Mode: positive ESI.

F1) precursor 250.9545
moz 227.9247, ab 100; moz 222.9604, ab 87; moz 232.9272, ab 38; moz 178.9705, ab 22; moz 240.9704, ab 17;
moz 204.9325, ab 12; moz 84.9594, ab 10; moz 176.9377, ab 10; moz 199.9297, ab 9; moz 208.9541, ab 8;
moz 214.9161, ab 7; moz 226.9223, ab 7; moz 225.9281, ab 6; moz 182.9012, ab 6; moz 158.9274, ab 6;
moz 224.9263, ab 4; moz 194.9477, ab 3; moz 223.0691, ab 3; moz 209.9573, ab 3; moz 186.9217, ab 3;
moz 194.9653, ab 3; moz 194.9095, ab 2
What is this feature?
Likely inorganic or metal-containing ion. Elutes at 0.6 min.

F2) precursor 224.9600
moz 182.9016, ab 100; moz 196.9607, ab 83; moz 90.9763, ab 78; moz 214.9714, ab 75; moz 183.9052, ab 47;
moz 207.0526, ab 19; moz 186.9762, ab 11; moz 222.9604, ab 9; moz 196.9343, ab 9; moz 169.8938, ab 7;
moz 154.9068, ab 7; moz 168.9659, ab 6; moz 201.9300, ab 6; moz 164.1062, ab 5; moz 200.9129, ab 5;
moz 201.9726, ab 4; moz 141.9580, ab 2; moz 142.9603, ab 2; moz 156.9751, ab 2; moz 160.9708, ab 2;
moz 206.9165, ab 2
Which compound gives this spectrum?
Likely inorganic or metal-containing ion. Elutes at 0.6 min.

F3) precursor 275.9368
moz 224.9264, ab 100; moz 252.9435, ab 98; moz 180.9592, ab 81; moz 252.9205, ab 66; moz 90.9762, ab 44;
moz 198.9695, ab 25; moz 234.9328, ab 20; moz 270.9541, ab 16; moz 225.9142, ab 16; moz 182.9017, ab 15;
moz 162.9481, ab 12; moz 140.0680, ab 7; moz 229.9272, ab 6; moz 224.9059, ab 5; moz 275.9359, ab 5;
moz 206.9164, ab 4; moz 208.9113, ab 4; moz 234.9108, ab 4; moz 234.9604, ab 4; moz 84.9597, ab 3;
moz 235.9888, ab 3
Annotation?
Ion formula probably C10H5Cl3NO2+. Some main peaks are unassigned, so the spectrum may be mixed. Elutes at 0.6 min.

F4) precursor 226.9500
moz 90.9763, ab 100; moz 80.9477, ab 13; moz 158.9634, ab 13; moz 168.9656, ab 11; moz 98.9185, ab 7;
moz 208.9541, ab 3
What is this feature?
Probably not a sample metabolite as such: salt cluster ion, C3H3O6Na4+. Elutes at 0.6 min.

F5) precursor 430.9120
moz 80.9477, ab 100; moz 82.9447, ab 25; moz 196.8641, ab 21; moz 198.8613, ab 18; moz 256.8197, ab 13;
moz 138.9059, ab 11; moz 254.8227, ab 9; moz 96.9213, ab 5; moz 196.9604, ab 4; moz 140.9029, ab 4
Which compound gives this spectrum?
Likely inorganic or metal-containing ion. Elutes at 0.6 min.

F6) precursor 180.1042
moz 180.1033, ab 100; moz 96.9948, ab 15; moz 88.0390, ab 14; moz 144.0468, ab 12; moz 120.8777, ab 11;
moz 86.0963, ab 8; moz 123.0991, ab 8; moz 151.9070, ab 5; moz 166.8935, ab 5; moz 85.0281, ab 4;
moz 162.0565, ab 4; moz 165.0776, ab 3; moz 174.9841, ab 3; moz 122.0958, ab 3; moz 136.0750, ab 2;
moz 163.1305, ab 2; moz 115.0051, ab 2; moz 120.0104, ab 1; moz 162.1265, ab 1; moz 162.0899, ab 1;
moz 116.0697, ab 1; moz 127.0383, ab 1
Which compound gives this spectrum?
Low-mass fragments fit 86.0963 C5H12N+. Often a marker: 86.0963 (leucine or isoleucine immonium); isomers are possible. Elutes at 0.7 min.

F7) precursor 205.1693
moz 205.1691, ab 100, ion C13H21N2+ precursor; moz 84.0806, ab 46, ion C5H10N+; moz 122.0959, ab 4, ion C8H12N+; moz 148.1115, ab 4, ion C10H14N+; moz 139.0575, ab 1
What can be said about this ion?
Ion formula probably C13H21N2+. Elutes at 0.7 min.

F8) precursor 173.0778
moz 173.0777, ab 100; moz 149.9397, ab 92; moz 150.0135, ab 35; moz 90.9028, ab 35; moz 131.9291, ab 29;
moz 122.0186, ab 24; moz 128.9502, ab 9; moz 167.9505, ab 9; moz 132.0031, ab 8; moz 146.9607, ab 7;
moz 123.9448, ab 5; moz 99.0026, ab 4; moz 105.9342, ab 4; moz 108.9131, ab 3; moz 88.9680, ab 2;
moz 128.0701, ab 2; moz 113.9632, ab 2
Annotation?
Likely inorganic or metal-containing ion. This scan alone may not settle the call. Elutes at 0.7 min.

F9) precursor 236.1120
moz 159.0646, ab 100, ion C7H11O4+; moz 138.0544, ab 70, ion C7H8NO2+; moz 126.0544, ab 53, ion C6H8NO2+; moz 178.0884, ab 39; moz 111.0435, ab 28, ion C6H7O2+;
moz 144.0651, ab 27, ion C6H10NO3+; moz 168.0647, ab 19, ion C8H10NO3+; moz 186.0749, ab 19, ion C8H12NO4+; moz 84.0443, ab 14, ion C4H6NO+; moz 97.0280, ab 13, ion C5H5O2+;
moz 204.0860, ab 11, ion C8H14NO5+; moz 218.0999, ab 9; moz 120.0467, ab 9; moz 160.0776, ab 8; moz 140.0697, ab 6, ion C7H10NO2+;
moz 98.0592, ab 3; moz 113.0225, ab 3; moz 109.0277, ab 3; moz 99.0434, ab 3; moz 190.0855, ab 3;
moz 127.0379, ab 3; moz 192.0994, ab 2
What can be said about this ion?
Ion C9H18NO6+, likely [M+H]+ of C9H17NO6; structure open. Elutes at 0.9 min.

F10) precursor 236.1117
moz 159.0646, ab 100, ion C7H11O4+; moz 177.0539, ab 3; moz 212.9639, ab 2
What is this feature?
[M+NH4]+ of C9H14O6; best candidate, uncertain: triacetin, CC(=O)OCC(COC(C)=O)OC(C)=O. Elutes at 1.3 min.
Chance of each structure for C9H14O6 [M+NH4]+: triacetin, CC(=O)OCC(COC(C)=O)OC(C)=O (0.59) | not listed (0.41)

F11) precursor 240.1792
moz 195.1218, ab 100, ion C8H19O5+; moz 89.0594, ab 44, ion C4H9O2+; moz 133.0853, ab 30; moz 177.1113, ab 5, ion C8H17O4+; moz 103.0385, ab 4, ion C4H7O3+;
moz 107.0697, ab 4, ion C4H11O3+ (piece *OCCOCCO); moz 151.0957, ab 2
What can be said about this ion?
[M+NH4]+ of C10H22O5, probably 3,6,9,12-Tetraoxatetradecan-1-ol, CCOCCOCCOCCOCCO. Class: Organooxygen compounds. Elutes at 1.5 min.
Chance of each structure for C10H22O5 [M+NH4]+: 3,6,9,12-Tetraoxatetradecan-1-ol, CCOCCOCCOCCOCCO (0.73) | not listed (0.27)

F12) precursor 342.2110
moz 297.1528, ab 100, ion C12H25O8+; moz 103.0386, ab 94, ion C4H7O3+; moz 89.0594, ab 49, ion C4H9O2+; moz 133.0856, ab 43, ion C6H13O3+; moz 87.0439, ab 26, ion C4H7O2+;
moz 131.0695, ab 24, ion C6H11O3+; moz 177.1115, ab 12, ion C8H17O4+; moz 175.0963, ab 12, ion C8H15O4+; moz 147.0645, ab 11, ion C6H11O4+; moz 251.1474, ab 11, ion C11H23O6+;
moz 269.1594, ab 10, ion C11H25O7+; moz 279.1441, ab 9; moz 235.1167, ab 8; moz 307.0821, ab 7; moz 163.0956, ab 6, ion C7H15O4+;
moz 307.1146, ab 6; moz 262.3147, ab 5; moz 112.8856, ab 5; moz 129.1663, ab 5; moz 162.1481, ab 5, ion C8H20NO2+
What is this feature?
Tentatively CCOC(=O)COCCOCCOCCOCCOCCO or a related isomer (C14H28O8, [M+NH4]+). Elutes at 2.9 min.
Chance of each structure for C14H28O8 [M+NH4]+: CCOC(=O)COCCOCCOCCOCCOCCO (0.42) | not listed (0.58)

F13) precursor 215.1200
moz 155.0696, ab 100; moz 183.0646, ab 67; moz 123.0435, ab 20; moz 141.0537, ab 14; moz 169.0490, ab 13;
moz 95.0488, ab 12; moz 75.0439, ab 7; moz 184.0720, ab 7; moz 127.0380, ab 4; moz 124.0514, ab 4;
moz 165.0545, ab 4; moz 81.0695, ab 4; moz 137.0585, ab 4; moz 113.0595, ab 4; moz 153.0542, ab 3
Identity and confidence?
Low-mass fragments fit 95.0488 C6H7O+. Elutes at 3.4 min.

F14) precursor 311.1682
moz 117.0541, ab 100, ion C5H9O3+; moz 89.0595, ab 25, ion C4H9O2+; moz 133.0854, ab 10, ion C6H13O3+; moz 161.0808, ab 5, ion C7H13O4+; moz 233.0064, ab 3;
moz 87.0439, ab 2
What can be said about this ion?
[M+H]+ of C13H26O8; best candidate, uncertain: COC(=O)COCCOCCOCCOCCOCCO. Class: Carboxylic acids and derivatives. Elutes at 3.7 min.
Chance of each structure for C13H26O8 [M+H]+: COC(=O)COCCOCCOCCOCCOCCO (0.63) | not listed (0.37)

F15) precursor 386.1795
moz 117.0541, ab 100, ion C5H9O3+; moz 103.0385, ab 34, ion C4H7O3+; moz 161.0797, ab 10, ion C7H13O4+; moz 351.1425, ab 9, ion C18H23O7+; moz 103.0750, ab 6, ion C5H11O2+;
moz 333.1310, ab 4, ion C18H21O6+; moz 351.1049, ab 4; moz 333.0981, ab 3; moz 287.1263, ab 3; moz 87.0438, ab 2;
moz 305.1352, ab 2
Annotation?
Ion C18H28NO8+, likely [M+NH4]+ of C18H24O8; structure open. This scan alone may not settle the call. Elutes at 4.1 min.

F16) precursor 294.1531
moz 87.0437, ab 100, ion C4H7O2+; moz 105.0542, ab 45, ion C4H9O3+; moz 155.0693, ab 40, ion C8H11O3+; moz 173.0808, ab 31, ion C8H13O4+; moz 191.0903, ab 25, ion C8H15O5+;
moz 259.1169, ab 6, ion C12H19O6+; moz 194.0040, ab 6; moz 285.1460, ab 6
Which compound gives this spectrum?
[M+NH4]+ of C12H20O7; best candidate, uncertain: 3R-[3R-(3R-Hydroxybutyryloxy)-butyryloxy)buteric acid, CC(O)CC(=O)OC(C)CC(=O)OC(C)CC(=O)O. Elutes at 5.0 min.
Chance of each structure for C12H20O7 [M+NH4]+: 3R-[3R-(3R-Hydroxybutyryloxy)-butyryloxy)buteric acid, CC(O)CC(=O)OC(C)CC(=O)OC(C)CC(=O)O (0.70) | not listed (0.30)

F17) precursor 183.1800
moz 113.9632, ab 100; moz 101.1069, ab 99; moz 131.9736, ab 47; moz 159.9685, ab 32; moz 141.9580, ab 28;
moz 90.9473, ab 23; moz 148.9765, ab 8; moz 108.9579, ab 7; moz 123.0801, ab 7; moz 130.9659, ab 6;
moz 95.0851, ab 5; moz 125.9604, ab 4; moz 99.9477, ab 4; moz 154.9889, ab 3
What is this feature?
Unknown. Elutes at 5.0 min.

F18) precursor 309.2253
moz 117.0905, ab 100, ion C6H13O2+; moz 175.1328, ab 18, ion C9H19O3+; moz 245.0688, ab 6; moz 263.1273, ab 5; moz 309.2272, ab 5, ion C15H33O6+ precursor;
moz 231.1015, ab 4; moz 203.1060, ab 4; moz 291.1216, ab 4; moz 189.0897, ab 4; moz 217.1207, ab 4;
moz 175.0747, ab 3; moz 277.0721, ab 3; moz 245.1162, ab 3; moz 143.0848, ab 3; moz 251.1842, ab 3;
moz 193.1436, ab 3; moz 217.0858, ab 3; moz 277.1059, ab 3; moz 157.1008, ab 2; moz 145.1008, ab 2;
moz 291.1553, ab 2; moz 81.0697, ab 2
Best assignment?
Ion C15H33O6+, likely [M+H]+ of C15H32O6; structure open. This scan alone may not settle the call. Elutes at 5.3 min.

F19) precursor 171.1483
moz 171.1484, ab 100, ion C9H19N2O+ precursor; moz 89.0706, ab 69, ion C3H9N2O+; moz 83.0853, ab 11, ion C6H11+; moz 88.9523, ab 11; moz 97.0073, ab 5;
moz 148.0177, ab 5; moz 130.0072, ab 3; moz 106.9629, ab 3; moz 120.0230, ab 3; moz 124.9729, ab 2
What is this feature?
Ion C9H19N2O+, likely [M+H]+ of C9H18N2O; structure open. This scan alone may not settle the call. Elutes at 5.6 min.

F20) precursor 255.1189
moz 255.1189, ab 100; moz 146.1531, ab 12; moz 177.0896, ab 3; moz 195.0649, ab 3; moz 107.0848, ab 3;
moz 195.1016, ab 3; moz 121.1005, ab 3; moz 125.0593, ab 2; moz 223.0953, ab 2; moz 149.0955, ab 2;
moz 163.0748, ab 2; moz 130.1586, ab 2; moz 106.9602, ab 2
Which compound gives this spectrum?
Ion formula C11H20NaO5+; adduct and structure open. This ion alone may not settle the call. Elutes at 5.6 min.

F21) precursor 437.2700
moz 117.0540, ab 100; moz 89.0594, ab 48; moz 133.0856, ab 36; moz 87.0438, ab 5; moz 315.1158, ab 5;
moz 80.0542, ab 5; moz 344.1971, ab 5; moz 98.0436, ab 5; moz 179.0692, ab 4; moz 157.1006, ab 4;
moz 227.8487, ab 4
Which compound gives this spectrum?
Low-mass fragments fit 133.0856 C6H13O3+, 117.0540 C5H9O3+, 89.0594 C4H9O2+, 87.0438 C4H7O2+. Often a marker: 133.0856 (polyethylene glycol unit), 89.0594 (polyethylene glycol unit); isomers are possible. Elutes at 5.8 min.

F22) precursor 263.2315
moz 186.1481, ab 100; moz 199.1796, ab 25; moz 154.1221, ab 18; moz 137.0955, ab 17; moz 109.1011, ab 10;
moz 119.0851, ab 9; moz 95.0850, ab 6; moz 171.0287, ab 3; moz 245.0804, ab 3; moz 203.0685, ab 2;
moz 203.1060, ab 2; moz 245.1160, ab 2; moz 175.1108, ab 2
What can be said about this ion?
Formula candidates: C13H31N2O3+ (61% of fragment height). Elutes at 5.8 min.

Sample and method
Source given for the study: environmental samples
Instrument: Q Exactive
Preparation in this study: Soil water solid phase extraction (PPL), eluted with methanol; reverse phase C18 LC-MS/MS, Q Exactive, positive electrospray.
Sample: method: C18 reverse phase, positive mode, Q Exactive; extract: solid phase extraction (PPL), methanol; setting: Amazon rain-forest soil; material: soil dissolved organic matter
Dataset: Soil DOM
MassIVE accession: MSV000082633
